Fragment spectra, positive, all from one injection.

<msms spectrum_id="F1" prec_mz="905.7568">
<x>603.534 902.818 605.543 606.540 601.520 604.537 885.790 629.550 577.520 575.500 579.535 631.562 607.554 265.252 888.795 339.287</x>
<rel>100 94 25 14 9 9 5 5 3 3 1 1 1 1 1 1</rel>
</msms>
Ion C59H101O6+, likely [M+H]+ of C59H100O6; structure open. It comes off at 10.6 min.

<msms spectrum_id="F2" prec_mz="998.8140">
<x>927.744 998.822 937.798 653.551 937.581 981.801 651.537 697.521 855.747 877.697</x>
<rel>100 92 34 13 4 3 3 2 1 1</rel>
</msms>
Best ion formula, uncertain: C65H108NO6+. It comes off at 10.3 min.
Annotated peaks: 653.551 C43H73O4+; 927.744 C61H99O6+ (C4H9N lost); 937.798 C64H105O4+ (CH3NO2 lost); 998.822 C65H108NO6+ precursor

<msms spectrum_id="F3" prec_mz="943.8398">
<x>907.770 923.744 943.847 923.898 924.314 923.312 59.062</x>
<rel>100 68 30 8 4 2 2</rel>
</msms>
Best ion formula, uncertain: C59H111N2O6+. This ion alone may not settle the call. Much of the strong signal is not assigned to this ion. It comes off at 10.6 min.

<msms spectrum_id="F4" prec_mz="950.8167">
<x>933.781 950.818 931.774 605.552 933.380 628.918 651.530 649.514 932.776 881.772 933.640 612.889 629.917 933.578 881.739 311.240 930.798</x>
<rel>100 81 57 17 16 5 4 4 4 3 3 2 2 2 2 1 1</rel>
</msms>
The ion is C61H108NO6+. A better scan would help confirm this. It comes off at 10.6 min.

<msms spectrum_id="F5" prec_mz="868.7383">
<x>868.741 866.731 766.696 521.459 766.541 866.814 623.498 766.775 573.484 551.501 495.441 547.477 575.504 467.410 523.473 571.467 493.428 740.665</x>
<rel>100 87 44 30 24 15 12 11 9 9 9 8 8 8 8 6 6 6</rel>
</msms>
Best ion formula, uncertain: C55H98NO6+. It comes off at 9.8 min.

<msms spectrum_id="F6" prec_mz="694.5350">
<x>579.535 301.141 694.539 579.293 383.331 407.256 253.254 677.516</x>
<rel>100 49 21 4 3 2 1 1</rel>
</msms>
The ion is C37H77NO8P+. It comes off at 9.6 min.

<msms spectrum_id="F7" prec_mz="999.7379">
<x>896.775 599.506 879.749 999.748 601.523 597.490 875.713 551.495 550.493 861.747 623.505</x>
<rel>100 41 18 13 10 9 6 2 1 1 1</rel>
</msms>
Best ion formula, uncertain: C65H100NaO6+. This ion alone may not settle the call. Much of the strong signal is not assigned to this ion. It comes off at 10.0 min.

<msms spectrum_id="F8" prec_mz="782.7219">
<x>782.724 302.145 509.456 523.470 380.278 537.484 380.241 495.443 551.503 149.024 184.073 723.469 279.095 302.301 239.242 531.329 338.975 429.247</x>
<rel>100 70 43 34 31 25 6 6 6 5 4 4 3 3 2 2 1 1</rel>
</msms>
The ion is C48H96NO6+. Class: Glycerolipids. Confidence 0.96. It comes off at 10.1 min.
Annotated peaks: 149.024 C8H5O3+; 380.278 C22H38NO4+; 495.443 C31H59O4+; 509.456 C32H61O4+; 523.470 C33H63O4+; 551.503 C35H67O4+; 782.724 C48H96NO6+ precursor

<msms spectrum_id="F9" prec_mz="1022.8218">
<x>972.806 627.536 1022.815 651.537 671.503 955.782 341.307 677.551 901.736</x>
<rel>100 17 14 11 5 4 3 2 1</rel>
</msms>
Best ion formula, uncertain: C67H108NO6+. Confidence 0.57. It comes off at 10.2 min.
Annotated peaks: 627.536 C41H71O4+; 651.537 C43H71O4+; 671.503 C45H67O4+; 955.782 C63H103O6+ (C4H5N lost); 972.806 C63H106NO6+ (C4H2 lost); 1022.815 C67H108NO6+ precursor

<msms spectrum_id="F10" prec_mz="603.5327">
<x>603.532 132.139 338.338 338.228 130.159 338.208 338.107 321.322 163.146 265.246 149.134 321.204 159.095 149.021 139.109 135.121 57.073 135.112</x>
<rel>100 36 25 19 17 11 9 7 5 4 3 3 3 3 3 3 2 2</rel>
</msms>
Small ions: 135.112 C5H15N2O2+, 132.139 C7H18NO+, 130.159 C8H20N+. No confident formula. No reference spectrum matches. It comes off at 9.7 min.

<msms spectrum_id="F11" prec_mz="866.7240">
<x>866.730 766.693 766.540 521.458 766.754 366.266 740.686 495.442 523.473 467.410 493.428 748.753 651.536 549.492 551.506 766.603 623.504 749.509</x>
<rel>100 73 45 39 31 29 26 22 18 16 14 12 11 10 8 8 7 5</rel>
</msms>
Best ion formula, uncertain: C55H96NO6+. Class: Glycerolipids. Confidence 0.89. It comes off at 9.8 min.
Annotated peaks: 366.266 C21H36NO4+; 467.410 C29H55O4+; 493.428 C31H57O4+; 495.442 C31H59O4+; 521.458 C33H61O4+; 523.473 C33H63O4+; 551.506 C35H67O4+; 623.504 C41H67O4+; 651.536 C43H71O4+; 766.603 C48H80NO6+; 766.693 C47H92NO6+; 866.730 C55H96NO6+ precursor

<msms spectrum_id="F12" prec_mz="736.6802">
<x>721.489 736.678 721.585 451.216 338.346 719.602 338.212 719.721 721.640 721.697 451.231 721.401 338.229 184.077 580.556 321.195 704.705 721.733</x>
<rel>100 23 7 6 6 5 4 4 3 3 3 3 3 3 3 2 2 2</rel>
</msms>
Best ion formula, uncertain: C46H90NO5+. This ion alone may not settle the call. Much of the strong signal is not assigned to this ion. It comes off at 9.9 min.

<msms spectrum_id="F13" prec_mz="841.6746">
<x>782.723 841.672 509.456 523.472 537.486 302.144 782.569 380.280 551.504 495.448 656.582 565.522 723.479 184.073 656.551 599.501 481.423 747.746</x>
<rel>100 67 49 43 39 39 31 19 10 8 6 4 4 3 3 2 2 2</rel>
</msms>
Best ion formula, uncertain: C51H94KO6+. This ion alone may not settle the call. Confidence 0.79. It comes off at 10.1 min.
Annotated peaks: 302.144 C20H23K+•; 509.456 C32H61O4+; 523.472 C33H63O4+; 537.486 C34H65O4+; 551.504 C35H67O4+; 841.672 C51H94KO6+ precursor

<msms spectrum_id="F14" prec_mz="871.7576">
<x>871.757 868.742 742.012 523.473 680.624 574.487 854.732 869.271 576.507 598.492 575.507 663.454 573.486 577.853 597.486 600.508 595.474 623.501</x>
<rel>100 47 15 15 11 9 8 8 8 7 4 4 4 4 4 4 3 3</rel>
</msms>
Best ion formula, uncertain: C55H100NO6+. What was isolated is the M+1 isotope of that ion. It comes off at 10.0 min.

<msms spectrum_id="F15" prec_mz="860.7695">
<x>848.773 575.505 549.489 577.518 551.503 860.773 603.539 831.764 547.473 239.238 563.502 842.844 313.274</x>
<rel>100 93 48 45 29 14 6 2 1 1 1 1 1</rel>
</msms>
Best ion formula, uncertain: C54H102NO6+. This spectrum alone may not be enough to confirm it. Confidence 0.65. It comes off at 10.3 min.
Annotated peaks: 549.489 C35H65O4+; 551.503 C35H67O4+; 575.505 C37H67O4+; 577.518 C37H69O4+; 603.539 C39H71O4+; 860.773 C54H102NO6+ precursor

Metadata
Run type: pooled QC
Data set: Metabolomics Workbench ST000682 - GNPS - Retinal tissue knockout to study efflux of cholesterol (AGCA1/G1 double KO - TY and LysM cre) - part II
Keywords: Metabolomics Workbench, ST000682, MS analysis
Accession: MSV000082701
